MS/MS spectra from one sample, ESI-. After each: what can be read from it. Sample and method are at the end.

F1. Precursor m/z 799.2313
**TOP, over 50%** 191.056 [C7H11O6-]
**HIGH, 20 to 50%** 135.045 [C8H7O2-]	161.025 [C9H5O3-]	445.135 [C19H25O12-]
**MID, 5 to 20%** 85.030 [C4H5O2-]	133.030 [C8H5O2-]	179.035 [C9H7O4-]	353.088 [C16H17O9-]
Interpretation: Likely formula C35H44O21 ([M-H]-, ion C35H43O21-). Confidence 0.89. CE 27.5.

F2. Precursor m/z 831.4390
**TOP, over 50%** 669.386 [C35H57O12- (loss of C6H10O5)]
**HIGH, 20 to 50%** 150.069 [C9H10O2-•]	179.108 [C11H15O2-]	507.333 [C29H47O7-]
**MID, 5 to 20%** 163.076 [C10H11O2-]	164.084	327.218 [C18H31O5-]	489.322 [C29H45O6-]	506.325	670.386
**LOW, up to 5%** 651.374 [C35H55O11- (loss of C6H12O6)]
Interpretation: Likely formula C41H68O17 ([M-H]-, ion C41H67O17-). Confidence 0.78. CE 27.5.

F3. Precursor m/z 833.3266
**TOP, over 50%** 241.098 [C14H13N2O2-]	315.135 [C17H19N2O4-]
**HIGH, 20 to 50%** 517.183 [C25H29N2O10-]
**MID, 5 to 20%** 59.014 [C2H3O2-]	71.014 [C3H3O2-]	73.030 [C3H5O2-]	190.051 [C10H8NO3-]	198.093 [C13H12NO-]	229.098 [C13H13N2O2-]	283.109 [C16H15N2O3-]	337.119 [C19H17N2O4-]	503.325	518.188
**LOW, up to 5%** 226.075
Interpretation: Best ion formula, uncertain: C42H49N4O14-. Confidence 0.73. CE 27.5.

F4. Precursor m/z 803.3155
**TOP, over 50%** 771.290 [C40H43N4O12- (loss of CH4O)]
**HIGH, 20 to 50%** 59.014 [C2H3O2-]	134.061 [C8H8NO-]	285.125 [C16H17N2O3-]
**MID, 5 to 20%** 71.014 [C3H3O2-]	89.025 [C3H5O3-]	122.062 [C7H8NO-]	213.104 [C13H13N2O-]	239.119 [C15H15N2O-]	241.135 [C15H17N2O-]	358.155 [C22H20N3O2-]	400.167 [C24H22N3O3-]	772.290	803.312 [C41H47N4O13- (precursor)]
Interpretation: Tentatively Ep-PxB-5, C=CC1=C(C)C(=Cc2[nH]c(C3c4[nH]c(Cc5[nH]c(C=O)c(C)c5CCOC5OC(CO)C(O)C(O)C5O)c(C)c4C(=O)C3C(=O)OC)c(CCC(=O)O)c2C)NC1=O or a related isomer (C41H48N4O13, [M-H]-). Likely class: Tetrapyrroles and derivatives. Confidence 0.52. CE 27.5.
Structure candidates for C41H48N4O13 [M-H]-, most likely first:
  Ep-PxB-5, C=CC1=C(C)C(=Cc2[nH]c(C3c4[nH]c(Cc5[nH]c(C=O)c(C)c5CCOC5OC(CO)C(O)C(O)C5O)c(C)c4C(=O)C3C(=O)OC)c(CCC(=O)O)c2C)NC1=O (52%)
  none of these (48%)

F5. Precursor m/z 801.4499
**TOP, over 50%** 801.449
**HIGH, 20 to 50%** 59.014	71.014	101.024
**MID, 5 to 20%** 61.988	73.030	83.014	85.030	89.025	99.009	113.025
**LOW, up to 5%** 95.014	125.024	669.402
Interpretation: Low-mass fragments fit 113.025 C5H5O3-, 101.024 C4H5O3-, 99.009 C4H3O3-, 95.014 C5H3O2-, 89.025 C3H5O3-, 85.030 C4H5O2-, 83.014 C4H3O2-, 73.030 C3H5O2-, 71.014 C3H3O2-, 59.014 C2H3O2-. Commonly read as 113.025 (hexuronic acid or hexose fragment), 89.025 (lactate), though other structures fit. No formula scored well. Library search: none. CE 27.5.

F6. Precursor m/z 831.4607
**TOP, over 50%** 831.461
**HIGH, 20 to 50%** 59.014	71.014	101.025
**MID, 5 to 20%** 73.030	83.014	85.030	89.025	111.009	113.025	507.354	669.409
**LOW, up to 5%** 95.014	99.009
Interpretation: Losses from the precursor: C6H10O5 to 669.409, C12H20O10 to 507.354. Low-mass fragments fit 113.025 C5H5O3-, 111.009 C5H3O3-, 101.025 C4H5O3-, 99.009 C4H3O3-, 95.014 C5H3O2-, 89.025 C3H5O3-, 85.030 C4H5O2-, 83.014 C4H3O2-, 73.030 C3H5O2-, 71.014 C3H3O2-, 59.014 C2H3O2-. Commonly read as 113.025 (hexuronic acid or hexose fragment), 89.025 (lactate), though other structures fit. No formula scored well. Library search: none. CE 27.5.

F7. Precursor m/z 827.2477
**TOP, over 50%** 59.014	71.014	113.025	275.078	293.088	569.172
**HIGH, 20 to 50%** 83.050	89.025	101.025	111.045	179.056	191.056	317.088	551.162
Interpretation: Low-mass fragments fit 113.025 C5H5O3-, 111.045 C6H7O2-, 101.025 C4H5O3-, 89.025 C3H5O3-, 83.050 C5H7O-, 71.014 C3H3O2-, 59.014 C2H3O2-. Commonly read as 113.025 (hexuronic acid or hexose fragment), 89.025 (lactate), though other structures fit. No formula scored well. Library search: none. CE 27.5.

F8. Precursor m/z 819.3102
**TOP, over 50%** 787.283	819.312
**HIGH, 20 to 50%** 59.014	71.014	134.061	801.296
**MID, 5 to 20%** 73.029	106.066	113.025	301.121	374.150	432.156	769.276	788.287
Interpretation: Losses from the precursor: CH4O to 787.283. Low-mass fragments fit 113.025 C5H5O3-, 106.066 C7H8N-, 73.029 C3H5O2-, 71.014 C3H3O2-, 59.014 C2H3O2-. No formula scored well. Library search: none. CE 27.5.

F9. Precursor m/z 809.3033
**TOP, over 50%** 150.032 [C8H6O3-•]	165.056 [C9H9O3-]	195.066 [C10H11O4-]
**MID, 5 to 20%** 121.030 [C7H5O2-]	122.037 [C7H6O2-•]	149.025 [C8H5O3-]	180.043	181.050 [C9H9O4-]	417.154 [C22H25O8-]	485.327
**LOW, up to 5%** 151.039	613.229 [C32H37O12- (loss of C10H12O4)]
Interpretation: Tentatively COc1cc(C(O)C(CO)Oc2c(OC)cc(C3OCC4C(c5cc(OC)c(OC(CO)C(O)c6ccc(O)c(OC)c6)c(OC)c5)OCC34)cc2OC)ccc1O or a related isomer (C42H50O16, [M-H]-). Confidence 0.52. CE 27.5.
Structure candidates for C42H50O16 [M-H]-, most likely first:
  COc1cc(C(O)C(CO)Oc2c(OC)cc(C3OCC4C(c5cc(OC)c(OC(CO)C(O)c6ccc(O)c(OC)c6)c(OC)c5)OCC34)cc2OC)ccc1O (17%)
  COc1cc(C(O)C(CO)Oc2ccc(C(O)C(CO)Oc3c(OC)cc(C4OCC5C(c6cc(OC)c(O)c(OC)c6)OCC45)cc3OC)cc2OC)ccc1O (8%)
  COc1cc(C(O)C(CO)Oc2c(OC)cc(C3OCC4C(c5cc(OC)c(OC(CO)C(O)c6cccc(O)c6OC)c(OC)c5)OCC34)cc2OC)ccc1O (3%)
  none of these (72%)

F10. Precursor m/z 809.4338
**TOP, over 50%** 809.434 [C42H65O15- (precursor)]
**HIGH, 20 to 50%** 61.988	150.032 [C8H6O3-•]	165.056 [C9H9O3-]
**MID, 5 to 20%** 59.014 [C2H3O2-]	71.014 [C3H3O2-]	85.030 [C4H5O2-]	101.024 [C4H5O3-]	149.025 [C8H5O3-]	195.067 [C10H11O4-]	455.316 [C29H43O4-]	485.329 [C30H45O5-]	647.389
**LOW, up to 5%** 151.039
Interpretation: Best ion formula, uncertain: C42H65O15-. Confidence 0.57. CE 27.5.

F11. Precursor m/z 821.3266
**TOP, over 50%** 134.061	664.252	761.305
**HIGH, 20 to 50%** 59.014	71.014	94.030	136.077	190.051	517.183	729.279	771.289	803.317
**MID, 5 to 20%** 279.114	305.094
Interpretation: Losses from the precursor: H2O to 803.317, C2H4O2 to 761.305. Low-mass fragments fit 136.077 C8H10NO-, 94.030 C5H4NO-, 71.014 C3H3O2-, 59.014 C2H3O2-. No formula scored well. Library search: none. CE 27.5.

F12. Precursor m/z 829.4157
**TOP, over 50%** 469.332
**HIGH, 20 to 50%** 829.415 [C42H66ClO14- (precursor)]
**MID, 5 to 20%** 71.050 [C4H7O-]	359.075 [C12H20ClO10-]	470.338
Interpretation: Best ion formula, uncertain: C42H66ClO14-. Confidence 0.66. CE 27.5.

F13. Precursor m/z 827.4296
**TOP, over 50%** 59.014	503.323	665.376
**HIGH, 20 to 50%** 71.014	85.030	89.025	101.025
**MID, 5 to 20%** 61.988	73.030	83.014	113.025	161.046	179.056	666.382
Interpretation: Losses from the precursor: C6H10O5 to 665.376, C12H20O10 to 503.323. Low-mass fragments fit 113.025 C5H5O3-, 101.025 C4H5O3-, 89.025 C3H5O3-, 85.030 C4H5O2-, 83.014 C4H3O2-, 73.030 C3H5O2-, 71.014 C3H3O2-, 59.014 C2H3O2-. Commonly read as 113.025 (hexuronic acid or hexose fragment), 89.025 (lactate), though other structures fit. No formula scored well. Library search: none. CE 27.5.

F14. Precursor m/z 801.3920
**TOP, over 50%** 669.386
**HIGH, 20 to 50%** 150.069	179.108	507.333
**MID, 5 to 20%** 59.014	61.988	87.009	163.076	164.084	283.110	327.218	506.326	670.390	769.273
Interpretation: Low-mass fragments fit 87.009 C3H3O3-, 59.014 C2H3O2-. No formula scored well. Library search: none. CE 27.5.

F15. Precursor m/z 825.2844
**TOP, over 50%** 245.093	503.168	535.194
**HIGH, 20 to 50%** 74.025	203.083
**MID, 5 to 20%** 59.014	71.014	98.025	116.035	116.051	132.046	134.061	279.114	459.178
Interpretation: Low-mass fragments fit 116.051 C8H6N-, 116.035 C4H6NO3-, 98.025 C4H4NO2-, 74.025 C2H4NO2-, 71.014 C3H3O2-, 59.014 C2H3O2-. Commonly read as 74.025 (glycinate), though other structures fit. No formula scored well. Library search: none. CE 27.5.

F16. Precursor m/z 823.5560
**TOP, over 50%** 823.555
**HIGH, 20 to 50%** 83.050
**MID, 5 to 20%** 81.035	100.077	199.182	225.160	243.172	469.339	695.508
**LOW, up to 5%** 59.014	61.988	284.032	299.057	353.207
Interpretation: Low-mass fragments fit 100.077 C5H10NO-, 83.050 C5H7O-, 81.035 C5H5O-, 59.014 C2H3O2-. No formula scored well. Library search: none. CE 27.5.

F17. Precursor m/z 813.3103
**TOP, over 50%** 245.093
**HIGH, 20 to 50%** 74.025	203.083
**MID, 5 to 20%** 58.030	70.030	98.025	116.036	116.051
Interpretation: Low-mass fragments fit 116.051 C8H6N-, 116.036 C4H6NO3-, 98.025 C4H4NO2-, 74.025 C2H4NO2-, 70.030 C3H4NO-, 58.030 C2H4NO-. Commonly read as 74.025 (glycinate), though other structures fit. No formula scored well. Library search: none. CE 27.5.

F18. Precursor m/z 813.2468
**TOP, over 50%** 152.012 [C7H4O4-•]	167.035 [C8H7O4-]	479.120 [C22H23O12-]
**HIGH, 20 to 50%** 108.022 [C6H4O2-•]	123.045 [C7H7O2-]	153.020 [C7H5O4-]
**MID, 5 to 20%** 85.066 [C5H9O-]	109.030 [C6H5O2-]	151.004	166.027 [C8H6O4-•]	181.051 [C9H9O4-]	297.062 [C13H13O8-]	311.078 [C14H15O8-]	480.123
Interpretation: Best ion formula, uncertain: C36H45O21-. Confidence 0.82. CE 27.5.

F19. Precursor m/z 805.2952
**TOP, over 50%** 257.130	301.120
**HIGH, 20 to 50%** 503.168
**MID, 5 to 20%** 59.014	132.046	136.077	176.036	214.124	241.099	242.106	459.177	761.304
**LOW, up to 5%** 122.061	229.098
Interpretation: Low-mass fragments fit 136.077 C8H10NO-, 59.014 C2H3O2-. No formula scored well. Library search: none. CE 27.5.

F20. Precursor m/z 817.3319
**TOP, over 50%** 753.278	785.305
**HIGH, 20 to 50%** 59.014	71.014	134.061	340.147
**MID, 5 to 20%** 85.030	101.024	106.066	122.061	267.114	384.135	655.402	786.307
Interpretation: Losses from the precursor: CH4O to 785.305. Low-mass fragments fit 122.061 C7H8NO-, 106.066 C7H8N-, 101.024 C4H5O3-, 85.030 C4H5O2-, 71.014 C3H3O2-, 59.014 C2H3O2-. No formula scored well. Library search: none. CE 27.5.

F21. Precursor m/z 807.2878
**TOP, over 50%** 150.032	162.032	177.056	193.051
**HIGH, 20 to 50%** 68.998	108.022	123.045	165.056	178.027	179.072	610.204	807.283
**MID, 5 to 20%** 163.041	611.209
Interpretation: Low-mass fragments fit 123.045 C7H7O2-. No formula scored well. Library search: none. CE 27.5.

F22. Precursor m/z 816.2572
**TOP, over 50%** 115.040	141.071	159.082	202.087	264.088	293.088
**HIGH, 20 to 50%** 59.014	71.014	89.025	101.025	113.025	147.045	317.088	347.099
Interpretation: Low-mass fragments fit 141.071 C11H9-, 115.040 C5H7O3-, 113.025 C5H5O3-, 101.025 C4H5O3-, 89.025 C3H5O3-, 71.014 C3H3O2-, 59.014 C2H3O2-. Commonly read as 113.025 (hexuronic acid or hexose fragment), 89.025 (lactate), though other structures fit. No formula scored well. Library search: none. CE 27.5.

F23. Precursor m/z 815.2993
**TOP, over 50%** 491.193 [C25H31O10-]	539.214 [C26H35O12-]
**HIGH, 20 to 50%** 59.014 [C2H3O2-]	71.014 [C3H3O2-]	113.025 [C5H5O3-]	150.032 [C8H6O3-•]	165.056 [C9H9O3-]
**MID, 5 to 20%** 85.030 [C4H5O2-]	89.025 [C3H5O3-]	101.025 [C4H5O3-]	149.025 [C8H5O3-]	275.077 [C11H15O8-]	293.089 [C11H17O9-]	329.140 [C19H21O5-]
Interpretation: Best ion formula, uncertain: C37H51O20-. Confidence 0.57. CE 27.5.

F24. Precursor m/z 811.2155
**TOP, over 50%** 59.014 [C2H3O2-]	85.030 [C4H5O2-]	95.014 [C5H3O2-]	199.025 [C8H7O6-]
**HIGH, 20 to 50%** 93.035 [C6H5O-]	109.030 [C6H5O2-]	111.009 [C5H3O3-]	127.040 [C6H7O3-]	139.004	345.083 [C14H17O10-]	387.094 [C16H19O11-]
**MID, 5 to 20%** 81.035 [C5H5O-]	113.025 [C5H5O3-]	405.104 [C16H21O12-]
Interpretation: Best ion formula, uncertain: C32H43O24-. Confidence 0.78. CE 27.5.

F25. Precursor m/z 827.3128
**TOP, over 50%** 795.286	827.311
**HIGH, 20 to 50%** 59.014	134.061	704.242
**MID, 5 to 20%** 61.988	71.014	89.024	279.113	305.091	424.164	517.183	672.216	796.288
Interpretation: Losses from the precursor: CH4O to 795.286. Low-mass fragments fit 89.024 C3H5O3-, 71.014 C3H3O2-, 59.014 C2H3O2-. No formula scored well. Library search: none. CE 27.5.

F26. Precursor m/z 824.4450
**TOP, over 50%** 781.438 [C41H65O14- (loss of HNCO)]
**HIGH, 20 to 50%** 59.014 [C2H3O2-]	71.014 [C3H3O2-]	101.025 [C4H5O3-]
**MID, 5 to 20%** 61.988	73.030 [C3H5O2-]	83.014 [C4H3O2-]	85.029 [C4H5O2-]	89.024 [C3H5O3-]	113.024 [C5H5O3-]	161.046 [C6H9O5-]	457.331 [C29H45O4-]	619.385 [C35H55O9-]	782.443
Interpretation: Best ion formula, uncertain: C42H66NO15-. Confidence 0.83. CE 27.5.

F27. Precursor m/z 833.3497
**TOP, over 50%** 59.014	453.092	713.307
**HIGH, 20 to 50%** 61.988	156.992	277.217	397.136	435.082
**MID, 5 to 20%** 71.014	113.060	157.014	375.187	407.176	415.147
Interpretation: Low-mass fragments fit 71.014 C3H3O2-, 59.014 C2H3O2-. No formula scored well. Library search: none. CE 27.5.

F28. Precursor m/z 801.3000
**TOP, over 50%** 769.273 [C40H41N4O12- (loss of CH4O)]	801.298 [C41H45N4O13- (precursor)]
**HIGH, 20 to 50%** 59.014 [C2H3O2-]	71.014 [C3H3O2-]	134.061 [C8H8NO-]	160.041 [C9H6NO2-]	190.051 [C10H8NO3-]	192.067 [C10H10NO3-]	241.097	283.109 [C16H15N2O3-]	305.093 [C18H13N2O3-]	337.119 [C19H17N2O4-]
**MID, 5 to 20%** 158.024	257.130 [C15H17N2O2-]
Interpretation: Best ion formula, uncertain: C41H45N4O13-. Confidence 0.81. CE 27.5.

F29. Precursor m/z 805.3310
**TOP, over 50%** 773.305 [C40H45N4O12- (loss of CH4O)]
**HIGH, 20 to 50%** 59.014 [C2H3O2-]	134.061 [C8H8NO-]	279.114 [C17H15N2O2-]	805.332 [C41H49N4O13- (precursor)]
**MID, 5 to 20%** 71.014 [C3H3O2-]	89.025 [C3H5O3-]	101.024 [C4H5O3-]	120.082 [C8H10N-]	122.061 [C7H8NO-]	264.091	265.098 [C16H13N2O2-]	651.244 [C35H39O12- (loss of C6H10N4O)]	774.308
Interpretation: Tentatively C=CC1=C(C)C(Cc2[nH]c(C3c4[nH]c(Cc5[nH]c(C=O)c(C)c5CCOC5OC(CO)C(O)C(O)C5O)c(C)c4C(=O)C3C(=O)OC)c(CCC(=O)O)c2C)NC1=O or a related isomer (C41H50N4O13, [M-H]-). Confidence 0.62. CE 27.5.
Structure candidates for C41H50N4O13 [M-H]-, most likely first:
  C=CC1=C(C)C(Cc2[nH]c(C3c4[nH]c(Cc5[nH]c(C=O)c(C)c5CCOC5OC(CO)C(O)C(O)C5O)c(C)c4C(=O)C3C(=O)OC)c(CCC(=O)O)c2C)NC1=O (62%)
  none of these (38%)

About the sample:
Source given for the study: Clematis chinensis
MS platform: Q Exactive
Dataset: Reference metabolome of Clematis chinensis, several tissues, redundant spectra removed
